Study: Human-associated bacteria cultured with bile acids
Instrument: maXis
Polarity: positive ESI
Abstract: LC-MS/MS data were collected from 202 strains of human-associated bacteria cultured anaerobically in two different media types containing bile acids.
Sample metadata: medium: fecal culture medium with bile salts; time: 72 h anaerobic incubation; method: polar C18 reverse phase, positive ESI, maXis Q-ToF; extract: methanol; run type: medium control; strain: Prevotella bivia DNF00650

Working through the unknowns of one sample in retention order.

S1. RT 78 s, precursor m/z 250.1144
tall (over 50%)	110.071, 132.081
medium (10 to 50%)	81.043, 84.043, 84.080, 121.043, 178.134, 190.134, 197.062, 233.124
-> By mass alone: 110.071 C5H8N3+, 84.080 C5H10N+. Commonly read as 110.071 (histidine immonium), 84.080 (lysine or pipecolate immonium), though other structures fit.

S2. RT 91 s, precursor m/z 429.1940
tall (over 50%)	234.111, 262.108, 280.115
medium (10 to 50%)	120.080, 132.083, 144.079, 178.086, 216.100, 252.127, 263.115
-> By mass alone: 120.080 C8H10N+. Commonly read as 120.080 (phenylalanine immonium), though other structures fit.

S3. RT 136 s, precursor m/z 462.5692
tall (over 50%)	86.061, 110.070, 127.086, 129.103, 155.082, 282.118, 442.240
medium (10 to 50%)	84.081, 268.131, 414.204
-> By mass alone: 129.103 C6H13N2O+, 110.070 C5H8N3+, 86.061 C4H8NO+, 84.081 C5H10N+. Commonly read as 110.070 (histidine immonium), 84.081 (lysine or pipecolate immonium), though other structures fit.

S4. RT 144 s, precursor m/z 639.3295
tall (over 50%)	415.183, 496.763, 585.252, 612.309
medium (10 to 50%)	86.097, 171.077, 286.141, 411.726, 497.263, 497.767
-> By mass alone: 86.097 C5H12N+. Commonly read as 86.097 (leucine or isoleucine immonium), though other structures fit.

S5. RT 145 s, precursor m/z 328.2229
tall (over 50%)	86.097 [C5H12N+], 215.139 [C10H19N2O3+ (C6H11NO lost)], 229.154 [C11H21N2O3+ (C5H9NO lost)]
medium (10 to 50%)	84.081 [C5H10N+], 86.061 [C4H8NO+], 107.048 [C5H5N3+•], 116.070 [C5H10NO2+], 120.081 [C8H10N+], 130.051 [C5H8NO3+ (C11H22N2O lost)], 183.151
-> Best ion formula, uncertain: C16H30N3O4+. (p = 0.57).
Candidates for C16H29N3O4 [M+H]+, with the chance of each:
- Diprotin B, CC(C)CC(NC(=O)C1CCCN1C(=O)C(N)C(C)C)C(=O)O (0.07)
- Ile-Val-Pro, CCC(C)C(N)C(=O)NC(C(=O)N1CCCC1C(=O)O)C(C)C (0.04)
- other (0.89)

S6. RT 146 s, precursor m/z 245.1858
tall (over 50%)	86.097 [C5H12N+ (C7H13NO3 lost)]
medium (10 to 50%)	84.044 [C4H6NO+ (C8H19NO2 lost)], 130.065 [C9H8N+ (C3H17NO3 lost)]
short (up to 10%)	87.100, 197.128, 200.129
-> Likely H-Ile-Leu-OH, CCC(C)C(N)C(=O)NC(CC(C)C)C(=O)O or a close isomer (C12H24N2O3, [M+H]+). Likely class: Carboxylic acids and derivatives. (p = 0.72).
Candidates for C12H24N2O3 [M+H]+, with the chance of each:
- Leucylleucine, CC(C)CC(N)C(=O)NC(CC(C)C)C(=O)O (0.30)
- H-Leu-Ile-OH, CCC(C)C(NC(=O)C(N)CC(C)C)C(=O)O (0.08)
- H-Ile-Leu-OH, CCC(C)C(N)C(=O)NC(CC(C)C)C(=O)O (0.06)
- Isoleucylisoleucine, CCC(C)C(N)C(=O)NC(C(=O)O)C(C)CC (0.04)
- other (0.52)

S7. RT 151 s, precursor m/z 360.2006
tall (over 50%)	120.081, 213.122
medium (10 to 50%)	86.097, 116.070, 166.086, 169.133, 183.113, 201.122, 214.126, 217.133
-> By mass alone: 120.081 C8H10N+, 116.070 C5H10NO2+, 86.097 C5H12N+. Commonly read as 120.081 (phenylalanine immonium), 86.097 (leucine or isoleucine immonium), though other structures fit.

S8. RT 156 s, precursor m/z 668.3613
tall (over 50%)	212.105, 229.154 [C11H21N2O3+]
medium (10 to 50%)	101.073, 129.102 [C6H13N2O+], 138.055 [C7H8NO2+], 189.084, 215.145, 385.208, 440.249, 441.267
-> Ion C30H50N7O10+, likely [M+H]+ of C30H49N7O10; structure open. Likely class: Peptidomimetics. This scan alone may not settle the call. (p = 0.82)

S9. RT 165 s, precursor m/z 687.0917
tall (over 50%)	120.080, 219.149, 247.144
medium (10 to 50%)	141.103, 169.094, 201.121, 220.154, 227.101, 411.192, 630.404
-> By mass alone: 141.103 C7H13N2O+, 120.080 C8H10N+. Commonly read as 120.080 (phenylalanine immonium), though other structures fit.

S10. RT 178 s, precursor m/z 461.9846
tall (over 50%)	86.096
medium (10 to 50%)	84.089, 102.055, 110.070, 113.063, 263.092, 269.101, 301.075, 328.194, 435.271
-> By mass alone: 110.070 C5H8N3+, 102.055 C4H8NO2+, 86.096 C5H12N+. Commonly read as 110.070 (histidine immonium), 86.096 (leucine or isoleucine immonium), though other structures fit.

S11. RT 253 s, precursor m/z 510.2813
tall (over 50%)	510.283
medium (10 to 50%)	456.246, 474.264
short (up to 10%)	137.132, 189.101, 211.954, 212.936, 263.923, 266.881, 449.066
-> By mass alone: 137.132 C10H17+.

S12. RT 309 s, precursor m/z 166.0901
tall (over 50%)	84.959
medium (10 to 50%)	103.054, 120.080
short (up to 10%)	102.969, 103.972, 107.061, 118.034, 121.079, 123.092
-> No annotation.

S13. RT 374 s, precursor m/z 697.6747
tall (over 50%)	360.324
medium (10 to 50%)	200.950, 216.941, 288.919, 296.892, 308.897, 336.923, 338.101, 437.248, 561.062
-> Reads as inorganic or metal-containing ion. (p = 0.65)
